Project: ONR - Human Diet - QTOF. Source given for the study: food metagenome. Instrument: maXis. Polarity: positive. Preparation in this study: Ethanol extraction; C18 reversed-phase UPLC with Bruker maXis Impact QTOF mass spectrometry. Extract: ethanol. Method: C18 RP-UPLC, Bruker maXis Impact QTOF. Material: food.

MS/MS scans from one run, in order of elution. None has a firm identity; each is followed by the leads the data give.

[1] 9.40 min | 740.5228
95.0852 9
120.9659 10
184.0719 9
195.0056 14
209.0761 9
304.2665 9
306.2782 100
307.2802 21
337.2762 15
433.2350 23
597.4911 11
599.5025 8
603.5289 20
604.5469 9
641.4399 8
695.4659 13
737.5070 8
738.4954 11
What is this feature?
Tentative composition C41H75NO8P+.

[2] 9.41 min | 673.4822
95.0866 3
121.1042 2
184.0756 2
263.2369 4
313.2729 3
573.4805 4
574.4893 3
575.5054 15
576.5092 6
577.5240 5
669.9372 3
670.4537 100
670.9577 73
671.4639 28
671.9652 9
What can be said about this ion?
Tentative composition C37H70O8P+. A better scan would help confirm this.

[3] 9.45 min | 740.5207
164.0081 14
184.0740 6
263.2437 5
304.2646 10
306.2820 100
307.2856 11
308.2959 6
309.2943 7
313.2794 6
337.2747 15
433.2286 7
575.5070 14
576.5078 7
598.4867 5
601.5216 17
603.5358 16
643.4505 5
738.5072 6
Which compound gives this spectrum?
The ion is C41H75NO8P+.

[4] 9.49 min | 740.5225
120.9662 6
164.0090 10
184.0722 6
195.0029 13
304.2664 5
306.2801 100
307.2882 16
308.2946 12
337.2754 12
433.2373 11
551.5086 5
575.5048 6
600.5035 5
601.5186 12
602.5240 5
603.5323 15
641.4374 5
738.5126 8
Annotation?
[M+H]+ of C41H74NO8P; probably LNAPE 18:2/N-18:2, CCCCCC=CCC=CCCCCCCCC(=O)NCCOP(=O)(O)OCC(O)COC(=O)CCCCCCCC=CCC=CCCCCC or a near isomer. Class: Glycerophospholipids.
Possible structures for C41H74NO8P [M+H]+ (probability): LNAPE 18:2/N-18:2, CCCCCC=CCC=CCCCCCCCC(=O)NCCOP(=O)(O)OCC(O)COC(=O)CCCCCCCC=CCC=CCCCCC: 0.73 | not listed: 0.27
Fragment ions: 306.2801 C20H36NO+ | 308.2946 C20H38NO+ | 337.2754 C21H37O3+ | 575.5048 C37H67O4+ loss of C4H8NO4P | 601.5186 C39H69O4+ loss of C2H6NO4P

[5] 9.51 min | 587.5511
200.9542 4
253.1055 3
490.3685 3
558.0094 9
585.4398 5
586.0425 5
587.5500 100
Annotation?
Tentative composition C36H72N2NaO2+. This ion alone may not settle the call.

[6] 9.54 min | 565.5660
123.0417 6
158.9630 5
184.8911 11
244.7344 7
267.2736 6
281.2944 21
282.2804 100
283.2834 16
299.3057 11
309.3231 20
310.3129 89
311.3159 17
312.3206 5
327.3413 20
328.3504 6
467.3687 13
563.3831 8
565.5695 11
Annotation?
Tentative composition C36H73N2O2+. This spectrum alone may not be enough to confirm it.

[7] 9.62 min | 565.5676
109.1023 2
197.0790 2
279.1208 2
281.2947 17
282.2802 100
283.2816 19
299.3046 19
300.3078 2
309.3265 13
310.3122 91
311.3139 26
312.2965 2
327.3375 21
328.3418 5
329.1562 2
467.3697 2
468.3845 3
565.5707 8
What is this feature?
Tentatively N-[2-(hexadecanoylamino)ethyl]octadecanamide, CCCCCCCCCCCCCCCCCC(=O)NCCNC(=O)CCCCCCCCCCCCCCC or a related isomer (C36H72N2O2, [M+H]+).

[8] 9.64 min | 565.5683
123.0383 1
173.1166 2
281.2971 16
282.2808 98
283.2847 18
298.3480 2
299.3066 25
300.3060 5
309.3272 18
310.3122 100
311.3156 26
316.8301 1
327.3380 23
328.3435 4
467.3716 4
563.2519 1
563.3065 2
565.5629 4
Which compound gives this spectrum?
The ion is C36H73N2O2+.

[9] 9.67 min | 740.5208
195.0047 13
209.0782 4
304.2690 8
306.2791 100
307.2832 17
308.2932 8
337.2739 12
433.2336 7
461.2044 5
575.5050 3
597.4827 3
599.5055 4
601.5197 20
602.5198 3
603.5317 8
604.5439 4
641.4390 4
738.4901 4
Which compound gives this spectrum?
[M+H]+ of C41H74NO8P; probably LNAPE 18:2/N-18:2, CCCCCC=CCC=CCCCCCCCC(=O)NCCOP(=O)(O)OCC(O)COC(=O)CCCCCCCC=CCC=CCCCCC or a near isomer. Class: Glycerophospholipids.
Possible structures for C41H74NO8P [M+H]+ (probability): LNAPE 18:2/N-18:2, CCCCCC=CCC=CCCCCCCCC(=O)NCCOP(=O)(O)OCC(O)COC(=O)CCCCCCCC=CCC=CCCCCC: 0.75 | not listed: 0.25
Fragment ions: 195.0047 C5H8O6P+ | 306.2791 C20H36NO+ | 337.2739 C21H37O3+ | 601.5197 C39H69O4+ loss of C2H6NO4P

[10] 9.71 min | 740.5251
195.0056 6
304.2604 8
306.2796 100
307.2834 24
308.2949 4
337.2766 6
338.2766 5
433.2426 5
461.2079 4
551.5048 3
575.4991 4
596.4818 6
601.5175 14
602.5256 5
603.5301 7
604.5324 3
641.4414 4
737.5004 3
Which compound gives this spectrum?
[M+H]+ of C41H74NO8P; probably LNAPE 18:2/N-18:2, CCCCCC=CCC=CCCCCCCCC(=O)NCCOP(=O)(O)OCC(O)COC(=O)CCCCCCCC=CCC=CCCCCC or a near isomer.
Possible structures for C41H74NO8P [M+H]+ (probability): LNAPE 18:2/N-18:2, CCCCCC=CCC=CCCCCCCCC(=O)NCCOP(=O)(O)OCC(O)COC(=O)CCCCCCCC=CCC=CCCCCC: 0.74 | not listed: 0.26
Fragment ions: 195.0056 C5H8O6P+ | 306.2796 C20H36NO+ | 596.4818 C35H67NO4P+ loss of C6H8O4

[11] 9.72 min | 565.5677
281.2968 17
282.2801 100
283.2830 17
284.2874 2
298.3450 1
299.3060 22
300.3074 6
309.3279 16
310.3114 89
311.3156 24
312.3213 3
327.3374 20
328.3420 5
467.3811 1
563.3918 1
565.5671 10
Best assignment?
Tentatively N-[2-(hexadecanoylamino)ethyl]octadecanamide, CCCCCCCCCCCCCCCCCC(=O)NCCNC(=O)CCCCCCCCCCCCCCC or a related isomer (C36H72N2O2, [M+H]+). Class: Fatty Acyls.
Possible structures for C36H72N2O2 [M+H]+ (probability): N-[2-(hexadecanoylamino)ethyl]octadecanamide, CCCCCCCCCCCCCCCCCC(=O)NCCNC(=O)CCCCCCCCCCCCCCC: 0.49 | not listed: 0.51
Fragment ions: 282.2801 C18H36NO+ | 299.3060 C18H39N2O+ | 309.3279 C20H41N2+ | 310.3114 C20H40NO+ | 327.3374 C20H43N2O+ | 565.5671 C36H73N2O2+ precursor

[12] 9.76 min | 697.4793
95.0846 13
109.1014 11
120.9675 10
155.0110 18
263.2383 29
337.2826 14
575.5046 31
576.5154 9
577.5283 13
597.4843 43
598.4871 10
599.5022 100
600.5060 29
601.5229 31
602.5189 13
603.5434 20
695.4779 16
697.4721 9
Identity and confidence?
The ion is C39H70O8P+. A better scan would help confirm this.

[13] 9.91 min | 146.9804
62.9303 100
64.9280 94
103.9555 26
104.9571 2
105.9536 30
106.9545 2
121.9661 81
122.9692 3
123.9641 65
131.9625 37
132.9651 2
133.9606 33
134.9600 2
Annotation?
Likely inorganic or metal-containing ion.

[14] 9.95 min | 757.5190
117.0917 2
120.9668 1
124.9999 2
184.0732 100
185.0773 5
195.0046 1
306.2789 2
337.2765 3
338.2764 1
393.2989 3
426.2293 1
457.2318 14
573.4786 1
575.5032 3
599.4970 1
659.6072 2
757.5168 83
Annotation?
Ion C41H75NO9P+, likely [M+H]+ of C41H74NO9P; structure open. The selected precursor is its M+1 isotope peak.

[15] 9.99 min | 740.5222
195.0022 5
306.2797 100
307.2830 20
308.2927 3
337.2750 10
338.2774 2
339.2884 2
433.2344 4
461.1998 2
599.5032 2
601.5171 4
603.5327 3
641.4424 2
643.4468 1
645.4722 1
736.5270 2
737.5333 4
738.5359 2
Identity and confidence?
[M+H]+ of C41H74NO8P; probably LNAPE 18:2/N-18:2, CCCCCC=CCC=CCCCCCCCC(=O)NCCOP(=O)(O)OCC(O)COC(=O)CCCCCCCC=CCC=CCCCCC or a near isomer. Class: Glycerophospholipids.
Possible structures for C41H74NO8P [M+H]+ (probability): LNAPE 18:2/N-18:2, CCCCCC=CCC=CCCCCCCCC(=O)NCCOP(=O)(O)OCC(O)COC(=O)CCCCCCCC=CCC=CCCCCC: 0.72 | not listed: 0.28
Fragment ions: 306.2797 C20H36NO+ | 337.2750 C21H37O3+ | 433.2344 C21H38O7P+

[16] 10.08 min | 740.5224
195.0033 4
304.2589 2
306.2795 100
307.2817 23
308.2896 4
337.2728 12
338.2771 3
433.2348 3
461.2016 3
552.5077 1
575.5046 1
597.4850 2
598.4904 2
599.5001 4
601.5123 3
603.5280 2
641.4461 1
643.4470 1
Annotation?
[M+H]+ of C41H74NO8P; probably LNAPE 18:2/N-18:2, CCCCCC=CCC=CCCCCCCCC(=O)NCCOP(=O)(O)OCC(O)COC(=O)CCCCCCCC=CCC=CCCCCC or a near isomer. Class: Glycerophospholipids.
Possible structures for C41H74NO8P [M+H]+ (probability): LNAPE 18:2/N-18:2, CCCCCC=CCC=CCCCCCCCC(=O)NCCOP(=O)(O)OCC(O)COC(=O)CCCCCCCC=CCC=CCCCCC: 0.72 | not listed: 0.28
Fragment ions: 306.2795 C20H36NO+

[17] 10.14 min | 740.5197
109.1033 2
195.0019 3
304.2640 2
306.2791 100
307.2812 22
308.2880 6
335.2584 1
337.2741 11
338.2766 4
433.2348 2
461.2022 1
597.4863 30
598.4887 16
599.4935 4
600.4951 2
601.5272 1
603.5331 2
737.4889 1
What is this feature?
[M+H]+ of C41H74NO8P; probably LNAPE 18:2/N-18:2, CCCCCC=CCC=CCCCCCCCC(=O)NCCOP(=O)(O)OCC(O)COC(=O)CCCCCCCC=CCC=CCCCCC or a near isomer. Class: Glycerophospholipids.
Possible structures for C41H74NO8P [M+H]+ (probability): LNAPE 18:2/N-18:2, CCCCCC=CCC=CCCCCCCCC(=O)NCCOP(=O)(O)OCC(O)COC(=O)CCCCCCCC=CCC=CCCCCC: 0.74 | not listed: 0.26
Fragment ions: 306.2791 C20H36NO+ | 337.2741 C21H37O3+ | 597.4863 C32H70O7P+ loss of C9H5NO

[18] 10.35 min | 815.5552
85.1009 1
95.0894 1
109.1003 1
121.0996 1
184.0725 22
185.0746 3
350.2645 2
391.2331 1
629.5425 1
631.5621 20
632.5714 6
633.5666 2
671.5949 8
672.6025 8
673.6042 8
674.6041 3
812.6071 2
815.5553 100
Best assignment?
Tentative composition C43H80N2O10P+. A better scan would help confirm this.
Possible structures for C43H79N2O10P [M+H]+ (probability): SM(d18:2(4E,14Z)/TXB2), CCCC=CCCCCCCCCC=CC(O)C(COP(=O)([O-])OCC[N+](C)(C)C)NC(=O)CCCC=CCC1C(O)CC(O)OC1C=CC(O)CCCCC: 0.08 | CCCC=CCCCCCCCCC=CC(O)C(COP(=O)([O-])OCC[N+](C)(C)C)NC(=O)CCCCC(=O)CC1C(O)CC(O)C1C=CC(O)CCCCC: 0.04 | not listed: 0.88
Fragment ions: 85.1009 C6H13+ | 184.0725 C9H12O4+• | 631.5621 C36H75N2O6+ loss of C7H5O4P | 815.5553 C43H80N2O10P+ precursor

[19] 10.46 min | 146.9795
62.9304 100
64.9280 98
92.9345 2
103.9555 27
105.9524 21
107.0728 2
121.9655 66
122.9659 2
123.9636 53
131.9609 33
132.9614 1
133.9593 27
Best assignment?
Likely inorganic or metal-containing ion.

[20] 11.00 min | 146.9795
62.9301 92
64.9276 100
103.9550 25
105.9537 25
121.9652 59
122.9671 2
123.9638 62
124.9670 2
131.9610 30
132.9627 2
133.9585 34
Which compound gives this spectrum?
Likely inorganic or metal-containing ion.

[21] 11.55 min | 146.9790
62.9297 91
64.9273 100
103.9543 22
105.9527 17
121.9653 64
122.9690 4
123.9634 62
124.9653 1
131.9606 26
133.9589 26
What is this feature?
Likely inorganic or metal-containing ion.

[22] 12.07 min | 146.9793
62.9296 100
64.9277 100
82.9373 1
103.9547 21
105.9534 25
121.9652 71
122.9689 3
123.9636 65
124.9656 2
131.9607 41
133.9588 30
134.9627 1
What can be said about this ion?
Likely inorganic or metal-containing ion.

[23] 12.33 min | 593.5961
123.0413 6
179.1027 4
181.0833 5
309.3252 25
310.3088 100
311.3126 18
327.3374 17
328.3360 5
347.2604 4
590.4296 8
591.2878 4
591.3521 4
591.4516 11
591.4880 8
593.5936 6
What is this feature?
Tentative composition C38H77N2O2+. This spectrum alone may not be enough to confirm it.

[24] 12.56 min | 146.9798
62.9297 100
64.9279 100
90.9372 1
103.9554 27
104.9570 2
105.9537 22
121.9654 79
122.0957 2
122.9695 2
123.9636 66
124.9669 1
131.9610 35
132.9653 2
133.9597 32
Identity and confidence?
Likely inorganic or metal-containing ion.

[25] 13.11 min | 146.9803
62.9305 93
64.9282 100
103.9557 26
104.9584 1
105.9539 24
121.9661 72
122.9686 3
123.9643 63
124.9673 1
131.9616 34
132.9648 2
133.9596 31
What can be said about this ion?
Likely inorganic or metal-containing ion.
